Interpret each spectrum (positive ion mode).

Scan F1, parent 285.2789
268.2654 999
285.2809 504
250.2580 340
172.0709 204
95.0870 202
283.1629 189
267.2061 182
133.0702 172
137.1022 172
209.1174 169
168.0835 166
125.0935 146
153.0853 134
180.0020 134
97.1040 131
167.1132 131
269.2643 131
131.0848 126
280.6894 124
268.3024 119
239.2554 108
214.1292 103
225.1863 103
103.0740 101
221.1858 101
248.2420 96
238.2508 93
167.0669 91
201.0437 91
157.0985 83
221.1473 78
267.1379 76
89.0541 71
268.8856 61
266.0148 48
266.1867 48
Tentative composition C18H37O2+. Some main peaks are unassigned, so the spectrum may be mixed. It comes off at 317 s.

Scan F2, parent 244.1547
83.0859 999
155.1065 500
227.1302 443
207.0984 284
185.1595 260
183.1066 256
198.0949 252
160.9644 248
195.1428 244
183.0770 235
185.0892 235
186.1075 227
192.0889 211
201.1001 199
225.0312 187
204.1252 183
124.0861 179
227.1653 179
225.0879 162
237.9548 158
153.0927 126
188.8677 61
Tentative composition C12H22NO4+. Some main peaks are unassigned, so the spectrum may be mixed. It comes off at 321 s.

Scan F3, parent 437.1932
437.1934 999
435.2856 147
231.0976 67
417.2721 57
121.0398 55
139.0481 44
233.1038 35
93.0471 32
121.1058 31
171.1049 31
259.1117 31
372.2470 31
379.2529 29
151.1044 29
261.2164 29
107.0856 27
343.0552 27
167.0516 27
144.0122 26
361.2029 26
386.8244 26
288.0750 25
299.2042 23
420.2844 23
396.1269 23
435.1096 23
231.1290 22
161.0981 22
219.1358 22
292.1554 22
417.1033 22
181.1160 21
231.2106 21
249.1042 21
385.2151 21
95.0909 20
Tentative composition C24H30NaO6+. A better scan would help confirm this. It comes off at 323 s.

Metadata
Source: Homo sapiens
Mass spectrometer: maXis
Study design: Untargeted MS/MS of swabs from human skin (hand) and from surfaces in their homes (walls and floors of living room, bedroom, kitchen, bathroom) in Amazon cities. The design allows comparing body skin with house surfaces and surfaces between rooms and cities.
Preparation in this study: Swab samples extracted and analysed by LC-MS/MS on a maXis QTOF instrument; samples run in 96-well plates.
Run details: material: skin of right hand
Data set: Amazon skin and environmental samples
